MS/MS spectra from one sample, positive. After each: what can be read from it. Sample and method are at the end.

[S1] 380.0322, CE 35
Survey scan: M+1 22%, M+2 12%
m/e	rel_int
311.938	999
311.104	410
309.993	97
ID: Likely inorganic or metal-containing ion. A better scan would help confirm this. Confidence 0.78. It comes off at 1684 s.

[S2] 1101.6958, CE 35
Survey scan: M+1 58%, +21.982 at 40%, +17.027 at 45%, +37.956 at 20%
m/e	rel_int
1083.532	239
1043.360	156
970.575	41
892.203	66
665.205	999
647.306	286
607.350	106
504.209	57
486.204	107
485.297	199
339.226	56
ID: [M+H]+ of C60H92N8O11; a weak lead is Aureobasidin A, CCC(C)C1NC(=O)C2CCCN2C(=O)C(Cc2ccccc2)N(C)C(=O)C(Cc2ccccc2)NC(=O)C(C(C)C)N(C)C(=O)C(C(C)CC)OC(=O)C(C(C)(C)O)N(C)C(=O)C(CC(C)C)NC(=O)C(C(C)C)N(C)C1=O or something close to it. Confidence 0.56. It comes off at 1695 s.
Structure candidates for C60H92N8O11 [M+H]+, most likely first: Aureobasidin A, CCC(C)C1NC(=O)C2CCCN2C(=O)C(Cc2ccccc2)N(C)C(=O)C(Cc2ccccc2)NC(=O)C(C(C)C)N(C)C(=O)C(C(C)CC)OC(=O)C(C(C)(C)O)N(C)C(=O)C(CC(C)C)NC(=O)C(C(C)C)N(C)C1=O 0.56; none of these 0.44

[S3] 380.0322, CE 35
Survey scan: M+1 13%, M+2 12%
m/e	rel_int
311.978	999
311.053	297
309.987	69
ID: Likely inorganic or metal-containing ion. A better scan would help confirm this. Confidence 0.78. It comes off at 1704 s.

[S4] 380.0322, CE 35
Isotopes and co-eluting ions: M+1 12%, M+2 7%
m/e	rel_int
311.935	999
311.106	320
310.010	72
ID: Likely inorganic or metal-containing ion. A better scan would help confirm this. Confidence 0.78. It comes off at 1729 s.

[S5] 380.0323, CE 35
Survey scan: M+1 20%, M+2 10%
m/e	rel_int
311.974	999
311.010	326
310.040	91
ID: Likely inorganic or metal-containing ion. A better scan would help confirm this. Confidence 0.78. It comes off at 1731 s.

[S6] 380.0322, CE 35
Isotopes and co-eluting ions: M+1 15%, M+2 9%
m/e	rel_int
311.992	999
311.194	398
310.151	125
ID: Likely inorganic or metal-containing ion. A better scan would help confirm this. Confidence 0.78. It comes off at 1727 s.

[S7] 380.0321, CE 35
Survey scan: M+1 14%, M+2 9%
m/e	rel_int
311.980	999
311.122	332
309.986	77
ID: Likely inorganic or metal-containing ion. A better scan would help confirm this. Confidence 0.78. It comes off at 1706 s.

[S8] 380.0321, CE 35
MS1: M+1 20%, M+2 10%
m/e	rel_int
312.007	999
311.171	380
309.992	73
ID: Likely inorganic or metal-containing ion. A better scan would help confirm this. Confidence 0.78. It comes off at 1697 s.

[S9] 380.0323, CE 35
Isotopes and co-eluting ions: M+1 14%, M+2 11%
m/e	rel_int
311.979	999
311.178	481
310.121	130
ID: Likely inorganic or metal-containing ion. A better scan would help confirm this. Confidence 0.78. It comes off at 1686 s.

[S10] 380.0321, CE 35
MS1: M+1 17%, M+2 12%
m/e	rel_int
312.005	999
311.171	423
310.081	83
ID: Likely inorganic or metal-containing ion. A better scan would help confirm this. Confidence 0.78. It comes off at 1687 s.

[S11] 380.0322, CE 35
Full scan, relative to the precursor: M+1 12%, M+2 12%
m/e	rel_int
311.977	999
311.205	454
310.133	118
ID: Likely inorganic or metal-containing ion. A better scan would help confirm this. Confidence 0.78. It comes off at 1701 s.

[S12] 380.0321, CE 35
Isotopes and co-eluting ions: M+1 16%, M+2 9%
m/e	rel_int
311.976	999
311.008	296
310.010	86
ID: Likely inorganic or metal-containing ion. A better scan would help confirm this. Confidence 0.78. It comes off at 1696 s.

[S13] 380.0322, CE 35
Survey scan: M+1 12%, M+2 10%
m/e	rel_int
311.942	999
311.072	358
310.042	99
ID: Likely inorganic or metal-containing ion. A better scan would help confirm this. Confidence 0.78. It comes off at 1703 s.

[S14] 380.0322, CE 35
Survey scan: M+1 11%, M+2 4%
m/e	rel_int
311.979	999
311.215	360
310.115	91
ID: Likely inorganic or metal-containing ion. A better scan would help confirm this. Confidence 0.78. It comes off at 1699 s.

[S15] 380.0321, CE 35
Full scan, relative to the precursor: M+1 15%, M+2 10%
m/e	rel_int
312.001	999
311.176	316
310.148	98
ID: Likely inorganic or metal-containing ion. A better scan would help confirm this. Confidence 0.78. It comes off at 1694 s.

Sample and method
Species named by the depositors: Spinacia oleracea
Instrument: LTQ-FT (Thermo Fisher Scientific)
This injection: cultivar: Wasesaradaakari; organism: Spinacia oleracea; tissue: leaf
Accession: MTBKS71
